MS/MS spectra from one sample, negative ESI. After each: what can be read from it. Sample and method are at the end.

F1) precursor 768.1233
78.9584: 2 O3P-; 176.9406: 1; 300.0461: 4; 323.0254: 11; 346.0573: 4; 384.9830: 27; 385.9817: 1; 402.9880: 4; 444.0792: 14; 462.0867: 1; 464.9424: 1; 467.0688: 1; 485.0738: 1; 524.0657: 1; 526.0974: 6; 557.0810: 1; 565.0422: 4; 606.0726: 9 C17H26N3O17P2- loss of C6H10O5; 607.0832: 1; 709.0253: 14; 709.9984: 1; 768.1190: 100 C23H36N3O22P2- (precursor)
Annotation: Ion C23H36N3O22P2-, likely [M-H]- of C23H37N3O22P2; structure open. Estimated probability 0.72. RT 7.6 min.
Chance of each structure for C23H37N3O22P2 [M-H]-: CC(=O)NC1C(OP(=O)(O)OP(=O)(O)OCC2OC(n3ccc(=O)[nH]c3=O)C(O)C2O)OC(CO)C(OC2OC(CO)C(O)C(O)C2O)C1O: 12%; CC(=O)NC1C(OP(=O)(O)OP(=O)(O)OCC2OC(n3ccc(=O)[nH]c3=O)C(O)C2O)OC(CO)C(O)C1OC1OC(CO)C(O)C(O)C1O: 7%; other: 81%

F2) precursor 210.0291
78.9597: 100 O3P- metaphosphate
Annotation: [M-H]- of C4H10N3O5P, probably Phosphocreatine, CN(CC(=O)O)C(=N)NP(=O)(O)O. Estimated probability 0.79. RT 7.6 min.
Chance of each structure for C4H10N3O5P [M-H]-: Phosphocreatine, CN(CC(=O)O)C(=N)NP(=O)(O)O: 79%; CC(NC(=N)NP(=O)(O)O)C(=O)O (in silico): 3%; other: 18%

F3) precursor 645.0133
78.9585: 6 O3P-; 111.0171: 4; 158.9275: 11; 176.9388: 9; 272.9570: 4; 280.0223: 4 C8H11NO8P-; 298.0271: 4; 300.0536: 4; 305.0173: 4; 320.9756: 55; 323.0255: 12; 359.9726: 4; 359.9886: 4; 384.9805: 36; 402.9966: 100; 482.9565: 38; 547.0349: 21 C15H21N2O16P2- loss of H3PO4; 565.0291: 4; 604.0544: 65; 608.9960: 5 C15H20N2O18P3- loss of 2 H2O; 627.0236: 5; 645.0179: 89 C15H24N2O20P3- (precursor)
Annotation: Ion C15H24N2O20P3-, likely [M-H]- of C15H25N2O20P3; structure open. This scan alone may not settle the call. Estimated probability 0.78. RT 7.6 min.
Chance of each structure for C15H25N2O20P3 [M-H]-: O=c1ccn(C2OC(COP(=O)(O)OP(=O)(O)OP(=O)(O)OC3OC(CO)C(O)C(O)C3O)C(O)C2O)c(=O)[nH]1: 25%; O=c1ccn(C2OC(CO)C(OC3OC(CO)C(OP(=O)(O)O)C(OP(=O)(O)O)C3O)C2OP(=O)(O)O)c(=O)[nH]1: 17%; other: 58%

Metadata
Organism: Homo sapiens
Mass spectrometer: ABI Sciex 6600 TripleTOF
Preparation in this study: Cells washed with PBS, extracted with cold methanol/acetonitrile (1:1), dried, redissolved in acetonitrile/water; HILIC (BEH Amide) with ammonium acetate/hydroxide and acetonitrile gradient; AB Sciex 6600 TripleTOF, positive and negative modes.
Genotype: wild type
Strain: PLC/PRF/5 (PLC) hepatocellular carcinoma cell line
Material: Cultured cells
Run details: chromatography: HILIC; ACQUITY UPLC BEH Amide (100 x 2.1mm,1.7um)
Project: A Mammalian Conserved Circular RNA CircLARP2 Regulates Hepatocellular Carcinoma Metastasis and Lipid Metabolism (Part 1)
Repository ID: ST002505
